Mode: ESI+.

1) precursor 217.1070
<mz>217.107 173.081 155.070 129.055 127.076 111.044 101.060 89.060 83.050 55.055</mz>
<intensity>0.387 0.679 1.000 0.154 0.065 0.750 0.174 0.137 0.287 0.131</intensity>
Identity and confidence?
Fragments: 173.081 C8H13O4+, 155.070 C8H11O3+, 129.055 C6H9O3+, 111.044 C6H7O2+, 101.060 C5H9O2+, 83.050 C5H7O+. Tentatively Lactone G (AA-DEG), O=C1CCCCC(=O)OCCOCCO1 (C10H16O5, [M+H]+). Elutes at 3.8 min.
Structure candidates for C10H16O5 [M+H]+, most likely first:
Lactone G (AA-DEG), O=C1CCCCC(=O)OCCOCCO1: 52%
something else: 48%

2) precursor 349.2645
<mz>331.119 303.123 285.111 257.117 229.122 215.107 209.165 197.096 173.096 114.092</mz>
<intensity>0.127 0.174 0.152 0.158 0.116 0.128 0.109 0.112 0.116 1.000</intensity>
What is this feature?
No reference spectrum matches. No confident formula. Fragments with one fitting formula: 114.092 C6H12NO+. Elutes at 3.8 min.

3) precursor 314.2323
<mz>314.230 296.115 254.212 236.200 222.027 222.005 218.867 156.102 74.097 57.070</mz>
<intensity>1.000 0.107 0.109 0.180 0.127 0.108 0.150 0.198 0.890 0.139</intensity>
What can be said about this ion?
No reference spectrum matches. Formula candidates: C17H32NO4+ (score 0.48, explains 54%). Precursor loses C2H4O2 to 254.212. Fragments with one fitting formula: 156.102 C8H14NO2+, 74.097 C4H12N+, 57.070 C4H9+. Elutes at 3.8 min.

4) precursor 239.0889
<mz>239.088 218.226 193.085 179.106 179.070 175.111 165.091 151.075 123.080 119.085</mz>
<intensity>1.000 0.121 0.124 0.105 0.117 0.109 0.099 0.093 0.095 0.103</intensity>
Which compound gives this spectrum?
Ion formula probably C10H16NaO5+. Another ion of the same compound would help confirm this. Elutes at 3.8 min.

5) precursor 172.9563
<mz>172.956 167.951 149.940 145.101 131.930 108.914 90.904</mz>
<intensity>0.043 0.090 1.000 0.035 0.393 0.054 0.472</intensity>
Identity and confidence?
Likely inorganic or metal-containing ion. Elutes at 3.9 min.

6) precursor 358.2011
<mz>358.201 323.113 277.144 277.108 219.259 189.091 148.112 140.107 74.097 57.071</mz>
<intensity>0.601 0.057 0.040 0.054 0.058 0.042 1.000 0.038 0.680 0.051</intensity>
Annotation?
Peaks explained: 148.112 C10H14N+, 74.097 C4H12N+, 57.071 C4H9+. Ion formula probably C21H28NO4+. Elutes at 3.8 min.

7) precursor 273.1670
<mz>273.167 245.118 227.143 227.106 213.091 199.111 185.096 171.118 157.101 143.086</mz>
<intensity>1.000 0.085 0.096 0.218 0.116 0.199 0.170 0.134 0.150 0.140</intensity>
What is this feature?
Composition C12H26NaO5+; not identified further. Another ion of the same compound would help confirm this. Elutes at 3.9 min.

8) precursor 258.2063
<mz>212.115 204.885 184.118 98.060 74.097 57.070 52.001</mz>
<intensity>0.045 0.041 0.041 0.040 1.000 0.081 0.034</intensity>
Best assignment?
Assigned ions: 74.097 C4H12N+, 57.070 C4H9+. Ion formula probably C14H28NO3+. Elutes at 3.8 min.
Structure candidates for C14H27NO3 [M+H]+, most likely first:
10-(butylamino)-10-oxodecanoic acid, CCCCNC(=O)CCCCCCCCC(=O)O: 16%
something else: 84%

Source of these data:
Source given for the study: environmental samples
MS platform: Q Exactive
Study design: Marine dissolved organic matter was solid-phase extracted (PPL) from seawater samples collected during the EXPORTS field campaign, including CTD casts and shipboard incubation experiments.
Setting: shipboard incubation experiment
Method: LC-MS/MS positive mode, Q Exactive
Material: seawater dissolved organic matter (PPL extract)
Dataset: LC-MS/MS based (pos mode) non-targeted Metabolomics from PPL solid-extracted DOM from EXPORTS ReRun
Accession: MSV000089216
